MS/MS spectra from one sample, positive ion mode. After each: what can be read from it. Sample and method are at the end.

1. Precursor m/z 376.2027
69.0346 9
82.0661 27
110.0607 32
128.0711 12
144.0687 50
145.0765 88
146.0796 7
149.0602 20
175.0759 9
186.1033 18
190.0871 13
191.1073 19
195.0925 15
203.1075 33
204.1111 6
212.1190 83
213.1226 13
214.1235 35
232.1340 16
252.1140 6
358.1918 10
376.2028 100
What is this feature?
Precursor loses H2O to 358.1918. Formula candidates: C15H30N5O4S+, score 0.71; C23H26N3O2+, score 0.29. If right, neutral C15H29N5O4S, [M+H]+. Under C15H30N5O4S+: assigned ions: 358.1918 C15H28N5O3S+, 252.1140 C7H18N5O3S+, 191.1073 C12H15O2+, 190.0871 C11H12NO2+, 186.1033 C11H12N3+, 175.0759 C11H11O2+, 149.0602 C9H9O2+, 145.0765 C9H9N2+, 128.0711 C6H10NO2+, 110.0607 C6H8NO+, 82.0661 C5H8N+, 69.0346 C4H5O+. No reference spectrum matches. tR 568 s.

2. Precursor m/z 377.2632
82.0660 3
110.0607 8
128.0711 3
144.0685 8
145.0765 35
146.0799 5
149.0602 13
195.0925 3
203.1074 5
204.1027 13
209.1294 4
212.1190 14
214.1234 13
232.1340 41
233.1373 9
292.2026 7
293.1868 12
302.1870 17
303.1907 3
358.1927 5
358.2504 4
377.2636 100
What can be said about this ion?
Low-mass fragments fit 145.0765 C9H9N2+, 128.0711 C6H10NO2+, 110.0607 C6H8NO+. No formula scored well. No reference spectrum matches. tR 577 s.

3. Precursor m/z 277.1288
105.0190 5 C3H5O4+
115.0396 4 C5H7O3+
129.0188 8 C5H5O4+
130.0656 23
131.0689 7
133.0500 14 C5H9O4+
139.0030 3
146.0604 7
157.0137 3
157.0500 100 C7H9O4+
158.0533 8
219.0576 2
275.1186 44
277.1253 6
What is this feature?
[M+H]+ of C12H20O7, probably Triethyl citrate, CCOC(=O)CC(O)(CC(=O)OCC)C(=O)OCC. Likely class: Carboxylic acids and derivatives. A better scan would help confirm this. Estimated probability 0.79. tR 529 s.
Chance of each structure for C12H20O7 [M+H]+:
79% Triethyl citrate, CCOC(=O)CC(O)(CC(=O)OCC)C(=O)OCC
21% other

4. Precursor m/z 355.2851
57.0709 24 C4H9+
59.0614 8
67.0552 17 C5H7+
69.0710 34 C5H9+
71.0866 41 C5H11+
81.0708 49 C6H9+
83.0864 37 C6H11+
85.1020 22 C6H13+
93.0706 5 C7H9+
95.0863 63 C7H11+
97.1021 18 C7H13+
109.1019 47 C8H13+
111.1173 8 C8H15+
121.1018 9 C9H13+
123.1173 18 C9H15+
135.1173 14 C10H15+
137.1330 16 C10H17+
155.1434 21 C10H19O+
182.0931 5
270.1033 45
271.1113 100
272.1185 68
Best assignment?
Composition C21H39O4+; not identified further. A better scan would help confirm this. Estimated probability 0.94. tR 694 s.

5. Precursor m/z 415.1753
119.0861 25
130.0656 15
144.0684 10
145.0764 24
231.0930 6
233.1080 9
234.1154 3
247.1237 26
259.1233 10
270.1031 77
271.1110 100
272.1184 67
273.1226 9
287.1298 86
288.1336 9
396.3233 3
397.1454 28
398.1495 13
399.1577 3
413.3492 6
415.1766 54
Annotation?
Low-mass fragments fit 145.0764 C9H9N2+, 130.0656 C9H8N+, 119.0861 C9H11+. Commonly read as 130.0656 (indole methylene), though other structures fit. Formula candidates: C22H24N4NaO3+, score 0.23. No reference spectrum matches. tR 619 s.

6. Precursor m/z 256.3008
57.0710 1 C4H9+
71.0865 2 C5H11+
85.1019 1 C6H13+
128.0501 2
146.0604 1
256.3005 100 C17H38N+ (precursor)
Best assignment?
Composition C17H38N+; not identified further. Likely class: Organonitrogen compounds. Estimated probability 1.00. tR 714 s.

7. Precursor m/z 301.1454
58.0662 2
130.0657 20 C9H8N+
145.0765 68 C9H9N2+
146.0796 7
157.0766 100 C10H9N2+
158.0797 13
170.0716 2
184.0876 32 C11H10N3+
185.0911 3
273.1029 5
299.1101 4
299.3510 4
301.1455 11 C19H17N4+ (precursor)
Which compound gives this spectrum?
Ion C19H17N4+, likely [M+H]+ of C19H16N4; structure open. Estimated probability 0.73. tR 535 s.

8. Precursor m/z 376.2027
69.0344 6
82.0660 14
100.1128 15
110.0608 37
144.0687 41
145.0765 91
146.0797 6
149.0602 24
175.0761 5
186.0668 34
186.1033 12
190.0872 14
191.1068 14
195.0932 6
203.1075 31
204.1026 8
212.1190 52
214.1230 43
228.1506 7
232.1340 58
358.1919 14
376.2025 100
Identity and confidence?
Precursor loses H2O to 358.1919. Formula candidates: C23H26N3O2+, score 0.77; C15H30N5O4S+, score 0.10. If right, neutral C23H25N3O2, [M+H]+. Under C23H26N3O2+: peaks explained: 358.1919 C23H24N3O+, 232.1340 C14H18NO2+, 228.1506 C14H18N3+, 214.1230 C14H16NO+, 212.1190 C13H14N3+, 204.1026 C12H14NO2+, 203.1075 C13H15O2+, 195.0932 C13H11N2+, 191.1068 C12H15O2+, 190.0872 C11H12NO2+, 186.1033 C11H12N3+, 186.0668 C10H8N3O+, 175.0761 C11H11O2+, 149.0602 C9H9O2+, 145.0765 C9H9N2+, 110.0608 C6H8NO+, 100.1128 C6H14N+, 82.0660 C5H8N+, 69.0344 C4H5O+. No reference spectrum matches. tR 611 s.

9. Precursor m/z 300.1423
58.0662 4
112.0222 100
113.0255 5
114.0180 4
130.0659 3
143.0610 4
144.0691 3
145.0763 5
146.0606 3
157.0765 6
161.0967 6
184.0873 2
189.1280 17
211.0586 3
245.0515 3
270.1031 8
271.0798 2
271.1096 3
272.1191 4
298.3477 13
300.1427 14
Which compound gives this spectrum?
Formula candidates: C18H22NOS+, score 0.57. If right, neutral C18H21NOS, [M+H]+. Under C18H22NOS+: peaks explained: 189.1280 C13H17O+, 161.0967 C11H13O+, 112.0222 C5H6NS+. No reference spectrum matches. tR 628 s.

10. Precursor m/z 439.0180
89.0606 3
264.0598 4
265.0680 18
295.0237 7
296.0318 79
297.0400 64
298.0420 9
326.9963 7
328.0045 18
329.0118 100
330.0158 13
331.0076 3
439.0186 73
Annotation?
Formula candidates: C19H11N4O5S2+, score 0.20. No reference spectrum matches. tR 659 s.

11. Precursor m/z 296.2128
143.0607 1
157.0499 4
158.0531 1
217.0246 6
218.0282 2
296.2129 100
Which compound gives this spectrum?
Low-mass fragments fit 143.0607 C9H7N2+. No formula scored well. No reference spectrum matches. tR 666 s.

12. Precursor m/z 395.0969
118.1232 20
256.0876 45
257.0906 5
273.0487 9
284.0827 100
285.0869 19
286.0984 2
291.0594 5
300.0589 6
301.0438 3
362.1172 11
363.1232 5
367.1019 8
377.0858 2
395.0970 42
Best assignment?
Low-mass fragments fit 118.1232 C6H16NO+. No formula scored well. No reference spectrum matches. tR 588 s.

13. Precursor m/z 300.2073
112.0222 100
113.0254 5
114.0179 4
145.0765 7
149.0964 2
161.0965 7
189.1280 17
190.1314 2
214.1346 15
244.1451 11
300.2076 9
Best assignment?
Precursor loses C4H8 to 244.1451. Low-mass fragments fit 161.0965 C11H13O+, 145.0765 C9H9N2+. No formula scored well. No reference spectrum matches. tR 652 s.

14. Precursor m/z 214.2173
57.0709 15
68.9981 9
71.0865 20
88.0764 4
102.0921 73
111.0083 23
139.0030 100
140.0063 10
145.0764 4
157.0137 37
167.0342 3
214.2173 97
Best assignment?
Ion C13H28NO+, likely [M+H]+ of C13H27NO; structure open. tR 667 s.

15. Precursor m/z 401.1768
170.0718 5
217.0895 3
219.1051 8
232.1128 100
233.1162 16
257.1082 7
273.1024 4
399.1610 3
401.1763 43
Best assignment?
No formula scored well. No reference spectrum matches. tR 602 s.

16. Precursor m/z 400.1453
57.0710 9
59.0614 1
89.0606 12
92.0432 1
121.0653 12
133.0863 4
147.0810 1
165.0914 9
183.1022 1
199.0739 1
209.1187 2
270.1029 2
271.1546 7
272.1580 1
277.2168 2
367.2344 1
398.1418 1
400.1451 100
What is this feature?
Low-mass fragments fit 133.0863 C6H13O3+, 121.0653 C8H9O+. Commonly read as 133.0863 (polyethylene glycol unit), though other structures fit. No formula scored well. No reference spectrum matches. tR 666 s.

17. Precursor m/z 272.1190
128.0501 1 C9H6N+
255.0931 1 C18H11N2+
270.2800 2
272.1190 100 C18H14N3+ (precursor)
Identity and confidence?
Composition C18H14N3+; not identified further. Estimated probability 0.97. tR 549 s.

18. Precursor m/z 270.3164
57.0710 1 C4H9+
58.0662 1 C3H8N+
144.0687 1
270.3163 100 C18H40N+ (precursor)
Identity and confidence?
Composition C18H40N+; not identified further. Likely class: Organonitrogen compounds. A better scan would help confirm this. Estimated probability 0.98. tR 749 s.

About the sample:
Source: Homo sapiens
Mass spectrometer: Q Exactive
Material: cultured cells
Time: 1 h
Dataset: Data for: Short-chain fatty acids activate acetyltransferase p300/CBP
